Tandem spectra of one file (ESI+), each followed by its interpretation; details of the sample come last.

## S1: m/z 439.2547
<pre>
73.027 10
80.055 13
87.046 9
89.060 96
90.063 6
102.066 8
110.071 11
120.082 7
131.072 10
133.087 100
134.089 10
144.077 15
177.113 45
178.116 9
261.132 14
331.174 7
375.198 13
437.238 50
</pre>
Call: Fragments with one fitting formula: 144.077 C5H10N3O2+, 133.087 C6H13O3+, 110.071 C5H8N3+, 89.060 C4H9O2+. Retention time: 4.0 min.

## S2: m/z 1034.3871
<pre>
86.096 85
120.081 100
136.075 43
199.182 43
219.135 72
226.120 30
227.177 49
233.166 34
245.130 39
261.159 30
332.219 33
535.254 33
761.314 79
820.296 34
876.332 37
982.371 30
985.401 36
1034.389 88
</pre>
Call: Fragments with one fitting formula: 120.081 C8H10N+, 86.096 C5H12N+. Retention time: 4.1 min.

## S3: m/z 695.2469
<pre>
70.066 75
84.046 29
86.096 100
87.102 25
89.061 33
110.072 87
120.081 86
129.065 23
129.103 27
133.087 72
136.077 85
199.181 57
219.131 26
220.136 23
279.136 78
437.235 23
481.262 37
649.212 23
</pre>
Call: Fragments with one fitting formula: 133.087 C6H13O3+, 129.103 C6H13N2O+, 120.081 C8H10N+, 89.061 C4H9O2+, 86.096 C5H12N+, 70.066 C4H8N+. Retention time: 4.1 min.

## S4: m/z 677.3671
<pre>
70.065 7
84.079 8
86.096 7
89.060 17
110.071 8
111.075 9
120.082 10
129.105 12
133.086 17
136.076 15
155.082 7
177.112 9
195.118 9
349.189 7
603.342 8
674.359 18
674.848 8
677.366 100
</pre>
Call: Fragments with one fitting formula: 136.076 C8H10NO+, 133.086 C6H13O3+, 120.082 C8H10N+, 110.071 C5H8N3+, 89.060 C4H9O2+, 70.065 C4H8N+. Retention time: 4.1 min.

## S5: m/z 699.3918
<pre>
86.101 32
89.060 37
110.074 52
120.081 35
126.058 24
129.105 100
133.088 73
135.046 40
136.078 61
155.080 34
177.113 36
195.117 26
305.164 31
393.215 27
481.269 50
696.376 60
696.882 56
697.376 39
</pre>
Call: Fragments with one fitting formula: 120.081 C8H10N+, 89.060 C4H9O2+. Retention time: 4.2 min.

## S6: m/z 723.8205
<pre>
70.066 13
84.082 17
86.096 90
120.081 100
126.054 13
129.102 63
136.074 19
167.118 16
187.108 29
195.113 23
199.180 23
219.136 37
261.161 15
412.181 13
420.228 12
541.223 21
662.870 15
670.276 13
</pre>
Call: Fragments with one fitting formula: 129.102 C6H13N2O+, 120.081 C8H10N+, 86.096 C5H12N+. Retention time: 4.3 min.

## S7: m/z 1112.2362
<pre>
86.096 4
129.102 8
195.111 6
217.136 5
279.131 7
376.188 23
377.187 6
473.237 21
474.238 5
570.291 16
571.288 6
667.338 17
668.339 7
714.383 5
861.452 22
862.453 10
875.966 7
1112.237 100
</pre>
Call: Fragments with one fitting formula: 86.096 C5H12N+. Retention time: 4.4 min.

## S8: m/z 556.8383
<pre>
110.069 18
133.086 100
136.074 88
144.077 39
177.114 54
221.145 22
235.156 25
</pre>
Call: Fragments with one fitting formula: 144.077 C5H10N3O2+, 133.086 C6H13O3+. Retention time: 4.5 min.

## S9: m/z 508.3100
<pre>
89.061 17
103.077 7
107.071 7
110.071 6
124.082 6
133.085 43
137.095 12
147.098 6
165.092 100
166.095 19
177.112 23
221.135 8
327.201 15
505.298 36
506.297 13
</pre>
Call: Fragments with one fitting formula: 110.071 C5H8N3+, 107.071 C4H11O3+, 89.061 C4H9O2+. Retention time: 4.7 min.

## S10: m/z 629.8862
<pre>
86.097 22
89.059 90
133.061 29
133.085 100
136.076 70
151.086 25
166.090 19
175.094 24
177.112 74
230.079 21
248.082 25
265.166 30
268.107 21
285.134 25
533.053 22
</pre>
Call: Fragments with one fitting formula: 136.076 C8H10NO+, 89.059 C4H9O2+, 86.097 C5H12N+. Retention time: 4.8 min.

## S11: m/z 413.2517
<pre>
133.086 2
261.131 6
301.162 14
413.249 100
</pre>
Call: Tentative composition C20H38NaO7+. Confidence 0.80. Retention time: 4.8 min.
Assigned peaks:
- 133.086 = C6H13O3+
- 261.131 = C10H22NaO6+
- 301.162 = C13H26NaO6+
- 413.249 = precursor

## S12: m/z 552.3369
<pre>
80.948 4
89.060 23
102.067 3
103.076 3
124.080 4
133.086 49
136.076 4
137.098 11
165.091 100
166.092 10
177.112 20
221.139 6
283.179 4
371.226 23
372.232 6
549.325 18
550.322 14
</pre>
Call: Fragments with one fitting formula: 133.086 C6H13O3+, 89.060 C4H9O2+. Retention time: 4.8 min.

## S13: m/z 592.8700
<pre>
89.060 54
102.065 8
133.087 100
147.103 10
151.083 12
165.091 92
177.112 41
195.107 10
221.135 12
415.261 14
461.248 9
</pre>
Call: Fragments with one fitting formula: 133.087 C6H13O3+, 89.060 C4H9O2+. Retention time: 4.9 min.

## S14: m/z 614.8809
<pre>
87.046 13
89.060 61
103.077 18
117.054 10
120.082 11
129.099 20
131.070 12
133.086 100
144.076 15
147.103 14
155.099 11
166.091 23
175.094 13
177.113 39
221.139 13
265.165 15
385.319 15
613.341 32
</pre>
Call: Fragments with one fitting formula: 144.076 C5H10N3O2+, 117.054 C5H9O3+, 89.060 C4H9O2+. Retention time: 4.9 min.

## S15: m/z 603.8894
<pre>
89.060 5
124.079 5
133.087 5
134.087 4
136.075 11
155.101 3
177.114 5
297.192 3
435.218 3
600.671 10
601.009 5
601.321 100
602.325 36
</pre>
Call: Fragments with one fitting formula: 133.087 C6H13O3+, 89.060 C4H9O2+. Retention time: 4.9 min.

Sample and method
Organism or sample type: Homo sapiens
Acquired on: maXis
Run details: time: time point 9; treatment: after tooth brushing; extract: methanol; material: saliva
Data set: SEED - Saliva Metabolomics
Keywords: SEED, Saliva
MassIVE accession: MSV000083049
